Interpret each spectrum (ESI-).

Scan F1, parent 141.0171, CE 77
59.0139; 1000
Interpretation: Ion formula probably C4H6NaO4-. This ion alone may not settle the call. Confidence 0.86. Retention time: 1068 s.

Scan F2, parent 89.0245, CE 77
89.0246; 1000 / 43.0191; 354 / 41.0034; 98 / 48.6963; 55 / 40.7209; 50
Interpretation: Neutral losses: CH2O2 to 43.0191. Fragments: 43.0191 C2H3O-, 41.0034 C2HO-. Ion formula C3H5O3-; adduct and structure open. Confidence 1.00. Retention time: 1063 s.

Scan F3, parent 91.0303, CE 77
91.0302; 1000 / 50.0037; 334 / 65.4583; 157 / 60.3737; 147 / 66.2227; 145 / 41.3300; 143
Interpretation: Ion formula C5H3N2-; adduct and structure open. This scan alone may not settle the call. Retention time: 1070 s.

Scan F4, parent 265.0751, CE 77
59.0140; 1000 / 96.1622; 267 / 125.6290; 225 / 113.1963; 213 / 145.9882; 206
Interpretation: Ion formula C10H17O6S-; adduct and structure open. This scan alone may not settle the call. Confidence 0.91. Retention time: 1066 s.

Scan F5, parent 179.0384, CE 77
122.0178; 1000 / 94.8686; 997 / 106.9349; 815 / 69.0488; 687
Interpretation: Ion formula probably C6H11O4S-. This scan alone may not settle the call. Much of the strong signal is not assigned to this ion. Retention time: 1066 s.

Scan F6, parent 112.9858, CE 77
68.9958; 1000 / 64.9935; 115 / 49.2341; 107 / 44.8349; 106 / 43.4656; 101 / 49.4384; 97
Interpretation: Neutral losses: CO2 to 68.9958. Likely formula C2HF3O2 ([M-H]-, ion C2F3O2-). Likely class: Carboxylic acids and derivatives. This scan alone may not settle the call. Confidence 0.92. Retention time: 1065 s.
Candidates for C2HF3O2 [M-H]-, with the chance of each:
  Trifluoroacetic acid, O=C(O)C(F)(F)F 48%
  2,2-difluoro-2-hydroxyacetyl fluoride, O=C(F)C(O)(F)F 9%
  3,3,4-trifluorodioxetane, FC1OOC1(F)F 4%
  not listed 39%

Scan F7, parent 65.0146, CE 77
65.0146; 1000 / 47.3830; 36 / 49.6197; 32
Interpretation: Ion formula C3HN2-; adduct and structure open. This scan alone may not settle the call. Retention time: 1069 s.

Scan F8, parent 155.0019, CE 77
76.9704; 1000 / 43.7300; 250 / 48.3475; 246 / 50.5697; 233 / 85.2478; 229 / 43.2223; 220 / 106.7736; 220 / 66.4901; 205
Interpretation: Ion formula probably C3H7O5S-. This scan alone may not settle the call. Retention time: 1070 s.

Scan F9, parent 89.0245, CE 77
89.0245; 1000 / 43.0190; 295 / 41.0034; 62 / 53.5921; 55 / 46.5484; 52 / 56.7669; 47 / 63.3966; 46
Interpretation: Neutral losses: CH2O2 to 43.0190. Peaks explained: 43.0190 C2H3O-, 41.0034 C2HO-. Ion formula C3H5O3-; adduct and structure open. Confidence 1.00. Retention time: 1067 s.

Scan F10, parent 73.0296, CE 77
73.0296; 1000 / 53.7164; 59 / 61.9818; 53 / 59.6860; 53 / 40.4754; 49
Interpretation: Ion formula C3H5O2-; adduct and structure open. This scan alone may not settle the call. Retention time: 1063 s.

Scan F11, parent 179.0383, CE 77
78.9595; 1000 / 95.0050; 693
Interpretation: Ion formula probably C6H11O4S-. This scan alone may not settle the call. Much of the strong signal is not assigned to this ion. Retention time: 1070 s.

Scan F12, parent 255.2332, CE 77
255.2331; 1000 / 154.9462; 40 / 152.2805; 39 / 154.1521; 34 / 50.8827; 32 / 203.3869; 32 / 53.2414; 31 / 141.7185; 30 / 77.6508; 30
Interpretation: Ion formula C16H31O2-; adduct and structure open. This scan alone may not settle the call. Retention time: 1071 s.

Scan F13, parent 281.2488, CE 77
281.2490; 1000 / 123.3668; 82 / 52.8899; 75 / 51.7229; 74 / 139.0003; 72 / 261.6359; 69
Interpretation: Ion formula C18H33O2-; adduct and structure open. This scan alone may not settle the call. Retention time: 1068 s.

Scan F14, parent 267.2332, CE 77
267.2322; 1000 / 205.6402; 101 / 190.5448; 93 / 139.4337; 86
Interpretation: Ion formula C17H31O2-; adduct and structure open. This scan alone may not settle the call. Retention time: 1066 s.

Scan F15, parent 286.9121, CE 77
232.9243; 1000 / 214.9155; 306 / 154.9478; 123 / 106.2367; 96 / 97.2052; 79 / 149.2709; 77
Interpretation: Reads as inorganic or metal-containing ion. This scan alone may not settle the call. Confidence 0.78. Retention time: 1069 s.

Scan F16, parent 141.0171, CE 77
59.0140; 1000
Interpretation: Ion formula probably C4H6NaO4-. This ion alone may not settle the call. Confidence 0.69. Retention time: 1065 s.

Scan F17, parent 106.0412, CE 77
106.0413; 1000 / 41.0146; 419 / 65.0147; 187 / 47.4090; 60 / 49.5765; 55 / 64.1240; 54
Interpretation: Likely formula C5H5N3 ([M-H]-, ion C5H4N3-). Confidence 0.89. Retention time: 1065 s.
Candidates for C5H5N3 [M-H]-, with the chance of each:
  5-ethynyl-1H-imidazol-2-amine, C#Cc1cnc(N)[nH]1 10%
  CC(CC#N)=NC#N (in silico) 4%
  not listed 86%

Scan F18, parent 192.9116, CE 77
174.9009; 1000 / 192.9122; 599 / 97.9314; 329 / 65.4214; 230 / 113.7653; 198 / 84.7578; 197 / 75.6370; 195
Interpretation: Reads as inorganic or metal-containing ion. This scan alone may not settle the call. Confidence 0.78. Retention time: 1066 s.

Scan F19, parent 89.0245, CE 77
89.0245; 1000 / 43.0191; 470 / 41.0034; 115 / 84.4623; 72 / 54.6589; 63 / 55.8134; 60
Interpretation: Neutral losses: CH2O2 to 43.0191. Assigned ions: 43.0191 C2H3O-, 41.0034 C2HO-. Ion formula C3H5O3-; adduct and structure open. Confidence 1.00. Retention time: 1071 s.

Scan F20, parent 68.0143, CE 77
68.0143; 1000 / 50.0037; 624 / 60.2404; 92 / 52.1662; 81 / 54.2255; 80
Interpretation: Neutral losses: H2O to 50.0037. Likely formula C3H3NO ([M-H]-, ion C3H2NO-). This scan alone may not settle the call. Confidence 0.85. Retention time: 1068 s.

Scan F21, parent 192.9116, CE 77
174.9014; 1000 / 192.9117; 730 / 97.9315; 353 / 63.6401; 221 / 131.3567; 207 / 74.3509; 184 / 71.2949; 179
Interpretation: Reads as inorganic or metal-containing ion. This scan alone may not settle the call. Confidence 0.78. Retention time: 1062 s.

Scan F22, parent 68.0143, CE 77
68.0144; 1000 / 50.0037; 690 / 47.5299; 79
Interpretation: Neutral losses: H2O to 50.0037. Likely formula C3H3NO ([M-H]-, ion C3H2NO-). This scan alone may not settle the call. Confidence 0.90. Retention time: 1065 s.
Candidates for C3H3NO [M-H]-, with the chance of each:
  2-aminocycloprop-2-en-1-one, Nc1cc1=O 4%
  Propiolamide, C#CC(N)=O 4%
  Acetyl cyanide, CC(=O)C#N 3%
  not listed 89%

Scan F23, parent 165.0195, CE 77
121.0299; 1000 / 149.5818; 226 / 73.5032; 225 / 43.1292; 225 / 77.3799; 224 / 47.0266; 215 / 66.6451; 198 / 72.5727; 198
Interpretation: Neutral losses: CO2 to 121.0299. Ion formula C8H5O4-; adduct and structure open. This scan alone may not settle the call. Much of the strong signal is not assigned to this ion. Retention time: 1069 s.

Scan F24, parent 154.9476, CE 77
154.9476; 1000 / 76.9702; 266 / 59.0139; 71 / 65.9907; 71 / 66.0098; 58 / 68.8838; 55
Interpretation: Ion formula C2H3O4S2-; adduct and structure open. This scan alone may not settle the call. Confidence 0.91. The spectrum may be mixed. Retention time: 1068 s.

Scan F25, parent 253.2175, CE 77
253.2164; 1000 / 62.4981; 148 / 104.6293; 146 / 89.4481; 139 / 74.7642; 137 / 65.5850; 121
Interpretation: Ion formula C16H29O2-; adduct and structure open. This scan alone may not settle the call. The spectrum may be mixed. Retention time: 1070 s.

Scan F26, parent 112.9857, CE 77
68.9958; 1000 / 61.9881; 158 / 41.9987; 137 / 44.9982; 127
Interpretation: Neutral losses: CO2 to 68.9958. Ion formula C2F3O2-; adduct and structure open. This scan alone may not settle the call. Confidence 0.96. Retention time: 1069 s.

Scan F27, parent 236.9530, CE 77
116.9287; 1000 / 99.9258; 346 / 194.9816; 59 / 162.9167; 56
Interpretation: Reads as metal adduct ion. Confidence 0.53. Retention time: 1063 s.

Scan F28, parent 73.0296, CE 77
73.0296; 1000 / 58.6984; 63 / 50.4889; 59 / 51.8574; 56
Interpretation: Ion formula C3H5O2-; adduct and structure open. This scan alone may not settle the call. Retention time: 1067 s.

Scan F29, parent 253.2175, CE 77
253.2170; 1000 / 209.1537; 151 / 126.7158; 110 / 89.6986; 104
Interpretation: Ion formula C16H29O2-; adduct and structure open. This scan alone may not settle the call. Retention time: 1066 s.

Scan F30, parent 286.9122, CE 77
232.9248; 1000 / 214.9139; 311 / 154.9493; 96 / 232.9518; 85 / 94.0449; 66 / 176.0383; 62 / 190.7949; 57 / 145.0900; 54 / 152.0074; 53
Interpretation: Reads as inorganic or metal-containing ion. This scan alone may not settle the call. Confidence 0.78. Retention time: 1065 s.

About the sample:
Organism or sample type: Escherichia coli
Acquired on: Thermo Orbitrap Exploris 240
Sample: material: bacterial cell pellet; dose: 4x MIC; strain: clinical isolate; time: 4 h
Data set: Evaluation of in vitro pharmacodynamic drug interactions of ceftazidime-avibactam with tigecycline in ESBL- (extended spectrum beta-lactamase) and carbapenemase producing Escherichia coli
